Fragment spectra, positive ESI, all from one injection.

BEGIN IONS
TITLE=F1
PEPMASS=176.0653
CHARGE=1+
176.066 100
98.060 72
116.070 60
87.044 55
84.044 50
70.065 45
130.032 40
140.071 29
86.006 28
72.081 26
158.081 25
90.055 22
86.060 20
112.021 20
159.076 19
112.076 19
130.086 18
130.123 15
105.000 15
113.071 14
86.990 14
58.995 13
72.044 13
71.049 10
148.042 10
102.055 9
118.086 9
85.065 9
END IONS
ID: Tentative composition C5H10N3O4+. Possibly formed in the source. It comes off at 1.1 min.

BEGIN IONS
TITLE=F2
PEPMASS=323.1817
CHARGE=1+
60.056 100
127.086 41 C6H11N2O+
58.065 30 C3H8N+
264.133 20 C13H18N3O3+
84.081 16 C5H10N+
305.112 8
150.055 6 C8H8NO2+
238.155 5 C12H20N3O2+
176.070 5 C10H10NO2+
70.065 5 C4H8N+
71.073 3
72.081 3
113.023 3
219.076 3
132.080 2
123.055 2
END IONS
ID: Tentative composition C14H23N6O3+. Estimated probability 0.58. It comes off at 1.1 min.

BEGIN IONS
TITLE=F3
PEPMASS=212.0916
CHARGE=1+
212.090 100 precursor
126.055 60 C6H8NO2+
87.044 55 C4H7O2+
194.079 13
70.065 12 C4H8N+
152.070 9 C8H10NO2+
166.096 9
195.075 8
152.056 7
168.064 7
184.096 7 C9H14NO3+
194.043 7
166.085 6
125.070 6
188.923 6
96.044 6 C5H6NO+
166.048 5
122.059 5 C7H8NO+
98.060 5 C5H8NO+
110.060 4 C6H8NO+
124.075 4 C7H10NO+
108.044 4 C6H6NO+
120.080 4 C8H10N+
195.113 4
69.033 4 C4H5O+
97.028 3 C5H5O2+
134.059 3 C8H8NO+
193.930 3
END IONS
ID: C10H14NO4+; most likely C10H13NO4 as [M+H]+. No structure assigned. Estimated probability 0.85. It comes off at 1.2 min.

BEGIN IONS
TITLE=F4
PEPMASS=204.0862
158.117 100
126.055 82 C6H8NO2+
84.044 78 C4H6NO+
144.065 63 C6H10NO3+
138.055 58 C7H8NO2+
98.096 42 C6H12N+
98.060 34 C5H8NO+
96.044 29 C5H6NO+
70.065 26 C4H8N+
86.096 26 C5H12N+
168.065 25 C8H10NO3+
86.060 24 C4H8NO+
186.076 24 C8H12NO4+
158.129 22
112.112 22
140.070 21 C7H10NO2+
60.045 21 C2H6NO+
144.102 19
71.049 18 C4H7O+
85.028 18 C4H5O2+
87.044 16 C4H7O2+
69.070 15 C5H9+
97.028 14 C5H5O2+
204.086 14 precursor
158.081 13 C7H12NO3+
140.107 13
56.050 12 C3H6N+
116.070 10 C5H10NO2+
END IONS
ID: Ion formula C8H14NO5+; adduct and structure open. A better scan would help confirm this. Estimated probability 0.98. It comes off at 1.1 min.
Ranked candidates: N-Acetyl-D-Mannosamine, CC(=O)NC(C=O)C(O)C(O)C(O)CO as [M+H-H2O]+ (18%); N-acetylglucosamine, CC(=O)NC1C(O)OC(CO)C(O)C1O as [M+H-H2O]+ (7%); 2-(propanoylamino)pentanedioic acid, CCC(=O)NC(CCC(=O)O)C(=O)O as [M+H]+ (5%); none of these (70%)

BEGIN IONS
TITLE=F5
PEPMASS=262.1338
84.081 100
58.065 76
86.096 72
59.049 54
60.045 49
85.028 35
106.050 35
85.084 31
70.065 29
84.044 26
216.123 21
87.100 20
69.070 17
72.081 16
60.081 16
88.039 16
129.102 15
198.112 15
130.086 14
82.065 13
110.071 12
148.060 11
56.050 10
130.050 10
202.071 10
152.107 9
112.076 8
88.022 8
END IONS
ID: Small ions: 129.102 C6H13N2O+, 110.071 C5H8N3+, 84.081 C5H10N+, 82.065 C5H8N+, 72.081 C4H10N+, 70.065 C4H8N+, 69.070 C5H9+, 60.081 C3H10N+, 60.045 C2H6NO+, 59.049 C3H7O+, 58.065 C3H8N+, 56.050 C3H6N+. Commonly read as 84.081 (lysine or pipecolate immonium), 70.065 (proline immonium), though other structures fit. No formula scored well. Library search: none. It comes off at 1.1 min.

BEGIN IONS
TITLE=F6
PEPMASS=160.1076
114.128 100
98.060 81 C5H8NO+
142.086 79
101.060 68 C5H9O2+
160.108 59 precursor
100.076 27 C5H10NO+
113.964 27
60.081 26 C3H10N+
55.054 24 C4H7+
131.974 20
86.060 17 C4H8NO+
83.049 13 C5H7O+
70.065 12 C4H8N+
124.076 12
72.937 10
56.942 10
60.056 8
69.033 8 C4H5O+
59.049 7 C3H7O+
72.081 7 C4H10N+
118.086 7 C5H12NO2+
69.070 6 C5H9+
96.081 6
90.947 5
58.065 5 C3H8N+
114.055 5 C5H8NO2+
82.065 5 C5H8N+
143.126 5
END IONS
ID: C6H14N3O2+; most likely C6H13N3O2 as [M+H]+. No structure assigned. Estimated probability 0.71. It comes off at 1.2 min.
Ranked candidates for C6H13N3O2 [M+H]+: delta-guanidinovaleric acid, N=C(N)NCCCCC(=O)O (20%); 4-(diaminomethylideneamino)-2-methylbutanoic acid, CC(CCN=C(N)N)C(=O)O (3%); none of these (77%)

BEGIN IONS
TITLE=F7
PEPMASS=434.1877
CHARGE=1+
434.188 100 precursor
127.086 23 C6H11N2O+
72.081 22 C4H10N+
169.097 21 C8H13N2O2+
201.069 14
112.039 10 C5H6NO2+
112.112 7 C7H14N+
70.065 7 C4H8N+
84.081 6 C5H10N+
159.058 6 C6H11N2OS+
107.993 4 C2H6NS2+
323.157 4 C12H27N4O2S2+
58.065 3 C3H8N+
151.086 3 C8H11N2O+
240.171 3 C12H22N3O2+
392.177 3 C15H30N5O3S2+
416.176 3 C17H30N5O3S2+
110.096 3 C7H12N+
183.112 3 C9H15N2O2+
272.141 3 C12H22N3O2S+
99.055 3 C4H7N2O+
235.056 2
257.196 2 C12H25N4O2+
306.130 2 C12H24N3O2S2+
74.006 2 C2H4NS+
153.102 2 C8H13N2O+
129.138 2 C7H17N2+
374.166 2 C15H28N5O2S2+
END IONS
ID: C17H32N5O4S2+; most likely C17H31N5O4S2 as [M+H]+. No structure assigned. Estimated probability 0.85. It comes off at 1.1 min.

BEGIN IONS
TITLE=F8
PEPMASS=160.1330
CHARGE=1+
160.133 100 precursor
142.086 99
98.060 94 C5H8NO+
101.060 70 C5H9O2+
60.081 33 C3H10N+
55.054 28 C4H7+
114.127 20 C7H16N+
113.963 20
86.060 19 C4H8NO+
100.076 15 C5H10NO+
83.049 14 C5H7O+
124.075 13
70.065 13 C4H8N+
131.974 11
59.049 9 C3H7O+
69.033 9 C4H5O+
56.942 7
96.080 5 C6H10N+
114.055 5
72.081 5 C4H10N+
118.086 5 C5H12NO2+
72.937 5
57.034 5 C3H5O+
112.075 4 C6H10NO+
60.056 4
143.126 4
90.947 4
58.065 3
END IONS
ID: Ion formula C8H18NO2+; adduct and structure open. Likely class: Carboxylic acids and derivatives. Estimated probability 1.00. It comes off at 1.1 min.

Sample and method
Source: Mus musculus
MS platform: Q Exactive
Extract: 70% methanol
Material: feces
Study: BAAT knockout mouse metabolome
Accession: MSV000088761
